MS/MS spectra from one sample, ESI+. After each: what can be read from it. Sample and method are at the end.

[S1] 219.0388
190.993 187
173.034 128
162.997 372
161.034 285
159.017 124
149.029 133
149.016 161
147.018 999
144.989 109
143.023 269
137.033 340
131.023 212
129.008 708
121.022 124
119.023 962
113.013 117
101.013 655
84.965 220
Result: Mass differences fit CH2O2 to 173.034, C2H4O2 to 159.017. tR 0.3 min.

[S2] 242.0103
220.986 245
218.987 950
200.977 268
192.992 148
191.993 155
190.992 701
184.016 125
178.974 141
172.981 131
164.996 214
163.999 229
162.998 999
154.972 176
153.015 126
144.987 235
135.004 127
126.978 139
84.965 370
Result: Reads as inorganic or metal-containing ion. (p = 0.80). tR 0.3 min.

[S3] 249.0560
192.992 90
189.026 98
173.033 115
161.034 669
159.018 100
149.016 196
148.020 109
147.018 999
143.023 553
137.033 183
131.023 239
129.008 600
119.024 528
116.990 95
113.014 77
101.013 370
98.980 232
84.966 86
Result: Candidate ion formulas, none certain: C8H13N2O5S+ (80% of fragment height). tR 0.4 min.

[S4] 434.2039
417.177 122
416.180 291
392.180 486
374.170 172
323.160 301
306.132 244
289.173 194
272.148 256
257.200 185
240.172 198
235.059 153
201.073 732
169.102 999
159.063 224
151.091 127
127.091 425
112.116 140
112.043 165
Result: Mass differences fit NH3 to 417.177, C6H10O5 to 272.148. tR 1.0 min.

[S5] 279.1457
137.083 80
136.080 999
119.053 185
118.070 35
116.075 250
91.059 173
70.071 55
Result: Tentative composition C12H23O7+. The call may need more than this one scan. Some main peaks are unassigned, so the spectrum may be mixed. tR 2.5 min.

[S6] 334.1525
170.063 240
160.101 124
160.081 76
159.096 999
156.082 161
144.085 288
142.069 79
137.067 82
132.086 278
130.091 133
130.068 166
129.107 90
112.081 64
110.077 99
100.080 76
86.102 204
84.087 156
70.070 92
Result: Low-mass fragments fit 156.082 C11H10N+. tR 2.6 min.

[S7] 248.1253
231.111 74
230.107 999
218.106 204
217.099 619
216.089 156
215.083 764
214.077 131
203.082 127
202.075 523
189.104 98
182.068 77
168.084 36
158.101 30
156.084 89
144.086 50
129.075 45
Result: Reads as metal adduct ion. (p = 0.51). tR 2.7 min.

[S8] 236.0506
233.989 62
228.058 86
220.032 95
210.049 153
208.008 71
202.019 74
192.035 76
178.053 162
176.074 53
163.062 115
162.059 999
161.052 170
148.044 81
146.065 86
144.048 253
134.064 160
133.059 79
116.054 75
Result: Candidate ion formulas, none certain: C8H15NO3PS+ (71% of fragment height). tR 2.8 min.

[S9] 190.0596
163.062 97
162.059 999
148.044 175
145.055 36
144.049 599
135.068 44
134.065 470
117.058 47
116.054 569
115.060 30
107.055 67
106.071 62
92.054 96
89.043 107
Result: Likely aluminium adduct ion: AlC10H11O2+. (p = 0.58). tR 2.8 min.

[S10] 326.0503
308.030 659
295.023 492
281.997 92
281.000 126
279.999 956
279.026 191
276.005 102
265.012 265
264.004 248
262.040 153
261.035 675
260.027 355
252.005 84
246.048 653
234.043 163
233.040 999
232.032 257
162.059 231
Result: Candidate ion formulas, none certain: C17H10ClFN3O+ (80% of fragment height). The first would be C17H9ClFN3O as [M+H]+. tR 2.9 min.

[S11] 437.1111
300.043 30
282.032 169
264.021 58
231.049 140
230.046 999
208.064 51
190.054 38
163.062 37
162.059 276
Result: Not annotated. tR 2.9 min.

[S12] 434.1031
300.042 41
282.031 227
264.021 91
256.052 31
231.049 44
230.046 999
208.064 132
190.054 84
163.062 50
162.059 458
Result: Candidate ion formulas, none certain: C19H20N3O7S+ (100% of fragment height). tR 2.9 min.

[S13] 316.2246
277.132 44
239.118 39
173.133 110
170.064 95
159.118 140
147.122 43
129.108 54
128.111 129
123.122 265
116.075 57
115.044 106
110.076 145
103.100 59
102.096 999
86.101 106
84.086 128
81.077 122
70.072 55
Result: Tentative composition C15H30N3O4+. This scan alone may not settle the call. Some main peaks are unassigned, so the spectrum may be mixed. tR 3.1 min.

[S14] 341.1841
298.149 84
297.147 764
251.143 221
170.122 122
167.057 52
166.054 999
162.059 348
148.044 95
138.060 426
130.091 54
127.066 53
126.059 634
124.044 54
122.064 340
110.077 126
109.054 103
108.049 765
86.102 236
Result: Tentative composition C18H26N2NaO3+. This ion alone may not settle the call. Some main peaks are unassigned, so the spectrum may be mixed. tR 3.1 min.

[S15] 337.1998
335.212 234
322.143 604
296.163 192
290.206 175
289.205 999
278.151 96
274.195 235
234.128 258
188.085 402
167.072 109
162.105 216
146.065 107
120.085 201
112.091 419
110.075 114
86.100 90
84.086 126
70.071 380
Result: Likely calcium adduct ion: CaC14H35NO3S+. (p = 0.59). tR 3.1 min.

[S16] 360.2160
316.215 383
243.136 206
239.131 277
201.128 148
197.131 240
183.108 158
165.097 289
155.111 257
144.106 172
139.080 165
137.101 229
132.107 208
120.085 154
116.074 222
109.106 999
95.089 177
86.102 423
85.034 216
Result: Ion formula C16H30N3O6+; adduct and structure open. This scan alone may not settle the call. Some main peaks are unassigned, so the spectrum may be mixed. tR 3.2 min.

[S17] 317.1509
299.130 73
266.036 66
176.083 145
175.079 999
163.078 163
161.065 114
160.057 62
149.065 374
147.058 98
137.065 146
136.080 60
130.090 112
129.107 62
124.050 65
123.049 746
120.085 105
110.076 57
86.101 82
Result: Tentative composition C15H22N2NaO4+. This ion alone may not settle the call. tR 3.2 min.

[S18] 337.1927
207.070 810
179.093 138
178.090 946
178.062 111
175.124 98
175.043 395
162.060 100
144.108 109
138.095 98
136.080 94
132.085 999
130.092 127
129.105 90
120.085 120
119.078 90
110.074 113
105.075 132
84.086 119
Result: Tentative composition C21H25N2O2+. Some main peaks are unassigned, so the spectrum may be mixed. tR 3.4 min.

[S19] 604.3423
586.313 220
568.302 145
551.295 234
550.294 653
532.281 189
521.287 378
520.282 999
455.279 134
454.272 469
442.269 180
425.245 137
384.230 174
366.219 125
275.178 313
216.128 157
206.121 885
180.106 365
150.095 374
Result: Candidate ion formulas, none certain: C32H50N3O6S+ (100% of fragment height). tR 3.4 min.

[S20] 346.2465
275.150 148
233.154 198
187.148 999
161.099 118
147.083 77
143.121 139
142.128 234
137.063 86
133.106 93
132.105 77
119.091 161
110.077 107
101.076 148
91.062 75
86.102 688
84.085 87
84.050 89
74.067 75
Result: Not annotated. tR 3.5 min.

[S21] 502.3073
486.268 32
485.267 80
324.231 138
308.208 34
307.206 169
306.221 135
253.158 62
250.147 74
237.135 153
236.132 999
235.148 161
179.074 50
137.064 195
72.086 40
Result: Candidate ion formulas, none certain: C22H50NO7P2+ (89% of fragment height). tR 3.6 min.

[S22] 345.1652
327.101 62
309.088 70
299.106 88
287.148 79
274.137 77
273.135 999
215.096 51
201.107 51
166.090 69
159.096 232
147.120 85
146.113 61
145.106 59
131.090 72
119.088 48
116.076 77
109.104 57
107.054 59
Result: Candidate ion formulas, none certain: C19H25N2O2S+ (70% of fragment height). tR 3.9 min.

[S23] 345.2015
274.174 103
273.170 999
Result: Candidate ion formulas, none certain: C20H29N2OS+ (63% of fragment height). tR 4.1 min.

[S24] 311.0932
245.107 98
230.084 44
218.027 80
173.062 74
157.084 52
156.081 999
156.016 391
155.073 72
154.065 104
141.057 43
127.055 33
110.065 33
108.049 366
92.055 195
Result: Unassigned. tR 4.2 min.

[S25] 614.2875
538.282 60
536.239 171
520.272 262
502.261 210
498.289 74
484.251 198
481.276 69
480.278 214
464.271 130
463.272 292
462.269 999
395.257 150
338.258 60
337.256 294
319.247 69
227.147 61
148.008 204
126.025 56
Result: Tentative composition C26H49N2O10S2+. What was isolated is the M+1 isotope of that ion. (p = 0.67). tR 4.2 min.

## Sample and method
Sample origin: Mus musculus
MS platform: impact
Sample metadata: method: LC-MS C18 positive ESI, maXis Impact; material: feces; time: day 0 post-infection; latitude and longitude as deposited: 32.84 N, 117.26 W; infection phase: pre; health: Chagas disease (infected); extract: 50% methanol; treatment: Trypanosoma cruzi infection (CL+Luc)
